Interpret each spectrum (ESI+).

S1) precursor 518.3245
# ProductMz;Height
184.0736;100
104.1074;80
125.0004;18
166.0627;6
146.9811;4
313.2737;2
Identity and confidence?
Likely formula C26H48NO7P ([M+H]+, ion C26H49NO7P+). Class: Glycerophospholipids. (p = 0.89). Retention time: 37.5 min.
Annotated peaks: 184.0736 C5H15NO4P+; 166.0627 C5H13NO3P+; 125.0004 C2H6O4P+; 104.1074 C5H14NO+

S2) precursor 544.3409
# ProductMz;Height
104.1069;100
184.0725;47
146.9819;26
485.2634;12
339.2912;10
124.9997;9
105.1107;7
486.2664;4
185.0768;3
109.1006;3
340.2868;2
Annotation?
Tentatively the lipid LPC 20:4 (C28H50NO7P, [M+H]+). (p = 0.52). Retention time: 37.6 min.
Annotated peaks: 339.2912 C21H39O3+; 184.0725 C5H15NO4P+; 124.9997 C2H6O4P+; 104.1069 C5H14NO+

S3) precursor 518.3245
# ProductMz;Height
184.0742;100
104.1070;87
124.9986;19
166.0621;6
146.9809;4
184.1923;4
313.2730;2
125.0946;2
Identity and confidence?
Likely formula C26H48NO7P ([M+H]+, ion C26H49NO7P+). Class: Glycerophospholipids. (p = 0.88). Retention time: 38.0 min.
Annotated peaks: 184.0742 C5H15NO4P+; 166.0621 C5H13NO3P+; 104.1070 C5H14NO+

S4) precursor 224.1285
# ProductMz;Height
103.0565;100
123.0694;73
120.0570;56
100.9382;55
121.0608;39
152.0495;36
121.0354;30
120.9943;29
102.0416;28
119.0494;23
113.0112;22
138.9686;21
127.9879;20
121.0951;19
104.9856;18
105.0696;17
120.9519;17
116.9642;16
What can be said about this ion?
Best ion formula, uncertain: C12H18NO3+. Much of the strong signal is not assigned to this ion. Retention time: 38.1 min.

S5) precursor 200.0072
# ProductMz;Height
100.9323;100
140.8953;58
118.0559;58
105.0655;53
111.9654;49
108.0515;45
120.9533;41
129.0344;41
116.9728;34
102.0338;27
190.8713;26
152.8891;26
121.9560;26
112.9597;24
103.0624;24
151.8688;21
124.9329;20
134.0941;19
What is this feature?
Unknown. Retention time: 38.4 min.

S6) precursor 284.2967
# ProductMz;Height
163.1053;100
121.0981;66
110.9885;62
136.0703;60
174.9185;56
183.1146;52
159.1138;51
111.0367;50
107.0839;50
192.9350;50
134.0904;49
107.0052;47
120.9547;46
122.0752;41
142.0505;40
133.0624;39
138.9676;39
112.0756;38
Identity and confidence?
Unassigned. Retention time: 37.8 min.

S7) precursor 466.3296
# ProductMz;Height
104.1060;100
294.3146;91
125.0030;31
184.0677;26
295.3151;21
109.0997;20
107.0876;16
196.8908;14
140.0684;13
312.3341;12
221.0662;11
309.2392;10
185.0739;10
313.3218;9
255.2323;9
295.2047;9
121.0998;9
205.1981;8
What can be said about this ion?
Best ion formula, uncertain: C23H49NO6P+. A better scan would help confirm this. Retention time: 37.7 min.

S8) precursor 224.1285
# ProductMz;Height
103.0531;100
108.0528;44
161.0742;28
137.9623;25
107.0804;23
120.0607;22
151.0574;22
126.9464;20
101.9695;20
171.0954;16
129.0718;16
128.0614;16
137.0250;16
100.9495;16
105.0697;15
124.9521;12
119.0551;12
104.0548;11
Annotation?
Best ion formula, uncertain: C12H18NO3+. Much of the strong signal is not assigned to this ion. Retention time: 37.7 min.

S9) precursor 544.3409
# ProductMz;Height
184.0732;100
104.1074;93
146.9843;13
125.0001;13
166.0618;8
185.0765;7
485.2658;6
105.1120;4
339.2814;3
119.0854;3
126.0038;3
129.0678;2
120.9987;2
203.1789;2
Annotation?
Tentatively the lipid LPC 20:4 (C28H50NO7P, [M+H]+). (p = 0.52). Retention time: 37.2 min.
Annotated peaks: 485.2658 C25H42O7P+ loss of C3H9N; 184.0732 C5H15NO4P+; 166.0618 C5H13NO3P+; 146.9843 C4H4O4P+; 125.0001 C2H6O4P+; 104.1074 C5H14NO+

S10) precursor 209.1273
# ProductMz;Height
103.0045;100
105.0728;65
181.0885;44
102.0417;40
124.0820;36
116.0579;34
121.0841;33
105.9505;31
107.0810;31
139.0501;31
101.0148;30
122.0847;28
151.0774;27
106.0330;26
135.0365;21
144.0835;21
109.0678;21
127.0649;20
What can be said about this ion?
By mass alone: 139.0501 C6H7N2O2+, 107.0810 C3H11N2O2+. Retention time: 38.0 min.

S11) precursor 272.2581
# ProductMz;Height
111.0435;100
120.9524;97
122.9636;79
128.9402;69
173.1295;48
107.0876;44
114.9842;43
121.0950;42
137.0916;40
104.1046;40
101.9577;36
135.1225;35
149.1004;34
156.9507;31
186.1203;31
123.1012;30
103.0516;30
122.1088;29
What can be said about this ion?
Best ion formula, uncertain: C16H34NO2+. Much of the strong signal is not assigned to this ion. Retention time: 37.8 min.

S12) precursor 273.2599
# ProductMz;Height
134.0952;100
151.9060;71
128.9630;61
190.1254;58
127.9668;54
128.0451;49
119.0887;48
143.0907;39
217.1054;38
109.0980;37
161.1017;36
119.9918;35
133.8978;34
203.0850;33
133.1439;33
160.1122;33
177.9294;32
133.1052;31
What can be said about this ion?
No confident match or formula. Retention time: 37.3 min.

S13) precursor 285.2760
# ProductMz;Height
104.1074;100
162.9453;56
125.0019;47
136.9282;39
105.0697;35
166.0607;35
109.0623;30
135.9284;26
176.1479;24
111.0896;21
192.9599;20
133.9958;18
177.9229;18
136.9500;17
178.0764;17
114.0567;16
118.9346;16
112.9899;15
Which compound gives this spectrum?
No confident match or formula. Retention time: 37.4 min.

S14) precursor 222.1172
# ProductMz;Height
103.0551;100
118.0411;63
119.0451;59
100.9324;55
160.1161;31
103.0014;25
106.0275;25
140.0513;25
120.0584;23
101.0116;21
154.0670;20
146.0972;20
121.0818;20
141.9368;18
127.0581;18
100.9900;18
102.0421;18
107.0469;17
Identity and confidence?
Unassigned. Retention time: 38.1 min.

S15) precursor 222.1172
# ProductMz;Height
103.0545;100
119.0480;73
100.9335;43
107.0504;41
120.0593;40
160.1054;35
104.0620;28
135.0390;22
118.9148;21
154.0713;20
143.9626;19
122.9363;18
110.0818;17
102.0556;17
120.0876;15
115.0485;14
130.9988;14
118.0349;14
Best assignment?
By mass alone: 102.0556 C4H8NO2+. Retention time: 38.7 min.

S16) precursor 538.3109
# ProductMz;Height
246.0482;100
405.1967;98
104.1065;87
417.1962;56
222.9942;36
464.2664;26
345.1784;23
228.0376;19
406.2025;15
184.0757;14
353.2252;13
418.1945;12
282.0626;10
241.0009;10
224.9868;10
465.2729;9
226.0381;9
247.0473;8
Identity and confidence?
By mass alone: 104.1065 C5H14NO+. Retention time: 37.8 min.

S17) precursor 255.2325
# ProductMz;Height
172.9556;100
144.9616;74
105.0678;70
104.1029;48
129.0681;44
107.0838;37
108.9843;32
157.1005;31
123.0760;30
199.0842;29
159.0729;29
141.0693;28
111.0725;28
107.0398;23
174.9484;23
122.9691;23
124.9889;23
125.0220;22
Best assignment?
Best ion formula, uncertain: C16H31O2+. Much of the strong signal is not assigned to this ion. Retention time: 37.7 min.

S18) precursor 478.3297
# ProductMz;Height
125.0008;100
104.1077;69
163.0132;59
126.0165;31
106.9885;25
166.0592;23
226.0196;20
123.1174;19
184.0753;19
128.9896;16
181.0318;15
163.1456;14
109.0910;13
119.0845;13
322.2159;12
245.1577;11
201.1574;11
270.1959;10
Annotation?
Best ion formula, uncertain: C24H49NO6P+. Class: Glycerophospholipids. (p = 0.84). Retention time: 37.6 min.
Annotated peaks: 322.2159 C15H33NO4P+ loss of C9H16O2; 184.0753 C12H10NO+; 125.0008 C2H6O4P+; 123.1174 C9H15+; 106.9885 C2H4O3P+; 104.1077 C5H14NO+

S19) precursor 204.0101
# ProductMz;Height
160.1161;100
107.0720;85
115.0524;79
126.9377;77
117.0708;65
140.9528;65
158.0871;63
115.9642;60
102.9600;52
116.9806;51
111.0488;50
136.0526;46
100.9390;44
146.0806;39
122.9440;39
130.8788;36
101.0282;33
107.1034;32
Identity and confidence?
Unassigned. Retention time: 38.4 min.

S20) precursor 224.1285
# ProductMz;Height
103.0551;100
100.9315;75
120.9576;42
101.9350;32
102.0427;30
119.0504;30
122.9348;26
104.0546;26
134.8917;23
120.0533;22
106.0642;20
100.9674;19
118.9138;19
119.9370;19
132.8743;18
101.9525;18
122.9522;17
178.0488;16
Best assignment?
Best ion formula, uncertain: C12H18NO3+. Much of the strong signal is not assigned to this ion. Retention time: 38.6 min.

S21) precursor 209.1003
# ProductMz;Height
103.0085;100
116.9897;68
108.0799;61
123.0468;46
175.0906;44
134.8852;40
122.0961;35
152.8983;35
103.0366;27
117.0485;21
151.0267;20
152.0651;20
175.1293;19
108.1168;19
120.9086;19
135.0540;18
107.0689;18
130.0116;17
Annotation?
No confident match or formula. Retention time: 38.5 min.

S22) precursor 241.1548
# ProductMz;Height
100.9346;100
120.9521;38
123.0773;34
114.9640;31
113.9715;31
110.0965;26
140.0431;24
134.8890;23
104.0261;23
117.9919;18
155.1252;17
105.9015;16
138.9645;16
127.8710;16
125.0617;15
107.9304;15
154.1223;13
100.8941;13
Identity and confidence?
Best ion formula, uncertain: C12H21N2O3+. A better scan would help confirm this. Much of the strong signal is not assigned to this ion. Retention time: 38.3 min.

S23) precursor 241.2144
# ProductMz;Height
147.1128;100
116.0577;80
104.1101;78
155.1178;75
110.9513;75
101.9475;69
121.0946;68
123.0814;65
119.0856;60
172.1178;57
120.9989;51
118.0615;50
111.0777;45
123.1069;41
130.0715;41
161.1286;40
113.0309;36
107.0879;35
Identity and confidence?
Not annotated. Retention time: 37.5 min.

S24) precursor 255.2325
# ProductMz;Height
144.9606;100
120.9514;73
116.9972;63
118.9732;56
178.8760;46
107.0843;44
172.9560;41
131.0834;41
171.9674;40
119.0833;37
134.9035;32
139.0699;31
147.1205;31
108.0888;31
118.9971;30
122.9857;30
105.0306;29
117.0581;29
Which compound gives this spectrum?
Best ion formula, uncertain: C16H31O2+. Much of the strong signal is not assigned to this ion. Retention time: 38.1 min.

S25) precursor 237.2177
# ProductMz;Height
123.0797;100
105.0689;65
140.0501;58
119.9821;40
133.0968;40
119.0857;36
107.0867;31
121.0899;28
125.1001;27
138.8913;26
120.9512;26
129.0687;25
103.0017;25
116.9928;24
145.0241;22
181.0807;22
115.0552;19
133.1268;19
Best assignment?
No confident match or formula. Retention time: 37.9 min.

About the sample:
Listed for the study as a whole: rat, mouse
Mass spectrometer: 6530 QTOF/MS
Preparation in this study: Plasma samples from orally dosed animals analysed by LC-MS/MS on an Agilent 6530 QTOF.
Material: plasma
Time: 2 h
Project: sildenafil oral dosing in vivo data at rat, mouse
